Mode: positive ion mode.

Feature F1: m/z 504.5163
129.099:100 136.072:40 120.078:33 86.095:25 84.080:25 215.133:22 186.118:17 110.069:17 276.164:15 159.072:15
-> Small ions: 84.080 C5H10N+. Often a marker: 84.080 (lysine or pipecolate immonium); isomers are possible. No confident formula. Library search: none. Elutes at 196 s.

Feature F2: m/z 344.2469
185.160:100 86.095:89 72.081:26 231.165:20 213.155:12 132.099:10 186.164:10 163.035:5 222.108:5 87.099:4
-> Small ions: 86.095 C5H12N+, 72.081 C4H10N+. Often a marker: 86.095 (leucine or isoleucine immonium); isomers are possible. No confident formula. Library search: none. Elutes at 197 s.

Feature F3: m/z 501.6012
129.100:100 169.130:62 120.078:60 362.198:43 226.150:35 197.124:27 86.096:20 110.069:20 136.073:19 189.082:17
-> Small ions: 86.096 C5H12N+. Often a marker: 86.096 (leucine or isoleucine immonium); isomers are possible. No confident formula. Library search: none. Elutes at 198 s.

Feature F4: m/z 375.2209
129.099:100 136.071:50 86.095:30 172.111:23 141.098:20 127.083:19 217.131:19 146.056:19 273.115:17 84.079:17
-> No confident formula. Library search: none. Elutes at 201 s.

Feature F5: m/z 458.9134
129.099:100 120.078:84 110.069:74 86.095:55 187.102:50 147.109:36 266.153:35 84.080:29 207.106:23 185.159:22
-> Small ions: 84.080 C5H10N+. Often a marker: 84.080 (lysine or pipecolate immonium); isomers are possible. No confident formula. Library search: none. Elutes at 201 s.

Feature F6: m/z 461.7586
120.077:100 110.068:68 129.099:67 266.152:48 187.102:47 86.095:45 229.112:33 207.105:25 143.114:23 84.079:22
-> No confident formula. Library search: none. Elutes at 201 s.

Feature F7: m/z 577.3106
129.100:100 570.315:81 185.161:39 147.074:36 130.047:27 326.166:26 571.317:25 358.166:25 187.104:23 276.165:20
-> No confident formula. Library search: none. Elutes at 202 s.

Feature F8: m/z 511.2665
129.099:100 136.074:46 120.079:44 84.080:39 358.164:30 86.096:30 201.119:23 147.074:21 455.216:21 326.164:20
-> Small ions: 86.096 C5H12N+, 84.080 C5H10N+. Often a marker: 86.096 (leucine or isoleucine immonium), 84.080 (lysine or pipecolate immonium); isomers are possible. No confident formula. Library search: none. Elutes at 203 s.

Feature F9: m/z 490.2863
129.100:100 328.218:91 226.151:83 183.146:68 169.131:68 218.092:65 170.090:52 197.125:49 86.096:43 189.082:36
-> Small ions: 86.096 C5H12N+. Often a marker: 86.096 (leucine or isoleucine immonium); isomers are possible. No confident formula. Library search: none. Elutes at 204 s.

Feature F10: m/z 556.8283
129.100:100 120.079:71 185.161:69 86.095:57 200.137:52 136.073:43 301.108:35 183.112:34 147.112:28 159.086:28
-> Small ions: 147.112 C6H15N2O2+. No confident formula. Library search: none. Elutes at 205 s.

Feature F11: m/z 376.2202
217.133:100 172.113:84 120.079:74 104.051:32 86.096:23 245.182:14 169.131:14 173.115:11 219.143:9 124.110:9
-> Small ions: 172.113 C12H14N+, 86.096 C5H12N+. Often a marker: 86.096 (leucine or isoleucine immonium); isomers are possible. No confident formula. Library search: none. Elutes at 205 s.

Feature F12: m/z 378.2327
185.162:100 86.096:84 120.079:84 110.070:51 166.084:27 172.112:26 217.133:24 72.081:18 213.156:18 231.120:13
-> Small ions: 172.112 C12H14N+, 86.096 C5H12N+, 72.081 C4H10N+. Often a marker: 86.096 (leucine or isoleucine immonium); isomers are possible. No confident formula. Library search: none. Elutes at 207 s.

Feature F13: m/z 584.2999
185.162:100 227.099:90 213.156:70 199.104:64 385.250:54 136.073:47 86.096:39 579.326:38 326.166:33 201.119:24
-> Small ions: 86.096 C5H12N+. Often a marker: 86.096 (leucine or isoleucine immonium); isomers are possible. No confident formula. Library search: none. Elutes at 208 s.

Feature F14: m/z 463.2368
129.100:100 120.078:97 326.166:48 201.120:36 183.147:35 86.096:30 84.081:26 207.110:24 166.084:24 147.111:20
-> Small ions: 86.096 C5H12N+, 84.081 C5H10N+. Often a marker: 86.096 (leucine or isoleucine immonium), 84.081 (lysine or pipecolate immonium); isomers are possible. No confident formula. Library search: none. Elutes at 208 s.

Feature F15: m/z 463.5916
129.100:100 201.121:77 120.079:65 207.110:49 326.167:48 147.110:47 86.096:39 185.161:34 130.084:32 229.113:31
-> Small ions: 86.096 C5H12N+. Often a marker: 86.096 (leucine or isoleucine immonium); isomers are possible. No confident formula. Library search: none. Elutes at 209 s.

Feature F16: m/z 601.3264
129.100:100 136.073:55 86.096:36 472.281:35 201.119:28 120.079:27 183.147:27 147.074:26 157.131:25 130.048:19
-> Precursor loses C5H7NO3 to 472.281. Small ions: 86.096 C5H12N+. Often a marker: 86.096 (leucine or isoleucine immonium); isomers are possible. No confident formula. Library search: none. Elutes at 209 s.

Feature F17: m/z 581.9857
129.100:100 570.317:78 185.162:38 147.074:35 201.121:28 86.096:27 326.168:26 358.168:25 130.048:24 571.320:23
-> Small ions: 86.096 C5H12N+. Often a marker: 86.096 (leucine or isoleucine immonium); isomers are possible. No confident formula. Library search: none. Elutes at 210 s.

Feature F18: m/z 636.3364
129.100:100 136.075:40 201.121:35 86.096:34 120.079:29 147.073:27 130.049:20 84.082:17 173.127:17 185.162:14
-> Small ions: 130.049 C5H8NO3+, 86.096 C5H12N+, 84.082 C5H10N+. Often a marker: 86.096 (leucine or isoleucine immonium), 84.082 (lysine or pipecolate immonium); isomers are possible. No confident formula. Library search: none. Elutes at 211 s.

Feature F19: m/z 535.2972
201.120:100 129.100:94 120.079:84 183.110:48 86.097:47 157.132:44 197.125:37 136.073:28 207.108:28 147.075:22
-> Small ions: 86.097 C5H12N+. Often a marker: 86.097 (leucine or isoleucine immonium); isomers are possible. No confident formula. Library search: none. Elutes at 211 s.

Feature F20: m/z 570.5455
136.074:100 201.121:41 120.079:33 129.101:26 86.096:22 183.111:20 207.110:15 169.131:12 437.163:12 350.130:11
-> Small ions: 86.096 C5H12N+. Often a marker: 86.096 (leucine or isoleucine immonium); isomers are possible. No confident formula. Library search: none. Elutes at 212 s.

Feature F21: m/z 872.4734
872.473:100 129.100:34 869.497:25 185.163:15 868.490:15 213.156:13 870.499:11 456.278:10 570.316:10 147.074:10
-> No confident formula. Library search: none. Elutes at 213 s.

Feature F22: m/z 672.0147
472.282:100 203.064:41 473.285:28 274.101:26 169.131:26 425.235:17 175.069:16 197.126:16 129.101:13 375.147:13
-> No confident formula. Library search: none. Elutes at 213 s.

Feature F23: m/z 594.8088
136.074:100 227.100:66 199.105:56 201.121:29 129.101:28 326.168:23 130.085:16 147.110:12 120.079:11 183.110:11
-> No confident formula. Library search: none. Elutes at 214 s.

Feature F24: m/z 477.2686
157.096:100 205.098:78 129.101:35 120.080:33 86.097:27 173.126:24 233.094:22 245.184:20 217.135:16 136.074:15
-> Small ions: 86.097 C5H12N+. Often a marker: 86.097 (leucine or isoleucine immonium); isomers are possible. No confident formula. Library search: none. Elutes at 214 s.

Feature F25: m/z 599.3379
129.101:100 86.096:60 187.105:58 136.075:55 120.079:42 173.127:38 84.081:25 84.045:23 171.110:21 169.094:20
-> Small ions: 86.096 C5H12N+, 84.081 C5H10N+, 84.045 C4H6NO+. Often a marker: 86.096 (leucine or isoleucine immonium), 84.081 (lysine or pipecolate immonium), 84.045 (glutamate or glutamine fragment); isomers are possible. No confident formula. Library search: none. Elutes at 214 s.

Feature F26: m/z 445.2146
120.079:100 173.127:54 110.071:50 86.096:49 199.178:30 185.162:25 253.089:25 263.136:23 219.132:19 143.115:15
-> Small ions: 110.071 C5H8N3+, 86.096 C5H12N+. Often a marker: 110.071 (histidine immonium), 86.096 (leucine or isoleucine immonium); isomers are possible. Candidate ion formulas, none certain: C19H30N6NaO5+, score 0.36. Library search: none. Elutes at 215 s.

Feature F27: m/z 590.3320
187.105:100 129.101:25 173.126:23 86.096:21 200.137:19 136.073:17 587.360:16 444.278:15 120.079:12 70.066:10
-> Small ions: 86.096 C5H12N+, 70.066 C4H8N+. Often a marker: 86.096 (leucine or isoleucine immonium); isomers are possible. No confident formula. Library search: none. Elutes at 215 s.

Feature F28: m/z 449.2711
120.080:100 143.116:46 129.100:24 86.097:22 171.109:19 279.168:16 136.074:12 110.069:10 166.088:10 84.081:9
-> Small ions: 86.097 C5H12N+, 84.081 C5H10N+. Often a marker: 86.097 (leucine or isoleucine immonium); isomers are possible. No confident formula. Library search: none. Elutes at 216 s.

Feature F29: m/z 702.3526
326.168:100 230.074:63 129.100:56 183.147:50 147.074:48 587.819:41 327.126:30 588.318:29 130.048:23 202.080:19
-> No confident formula. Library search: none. Elutes at 217 s.

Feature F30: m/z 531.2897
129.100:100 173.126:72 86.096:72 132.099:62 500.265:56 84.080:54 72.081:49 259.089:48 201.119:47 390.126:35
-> Small ions: 86.096 C5H12N+, 84.080 C5H10N+, 72.081 C4H10N+. Often a marker: 86.096 (leucine or isoleucine immonium), 84.080 (lysine or pipecolate immonium); isomers are possible. No confident formula. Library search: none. Elutes at 218 s.

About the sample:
Organism or sample type: Solanum tuberosum
Mass spectrometer: maXis
Preparation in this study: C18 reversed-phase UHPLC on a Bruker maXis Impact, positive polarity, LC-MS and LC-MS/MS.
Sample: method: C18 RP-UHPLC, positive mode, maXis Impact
Project: Food potato 2018
MassIVE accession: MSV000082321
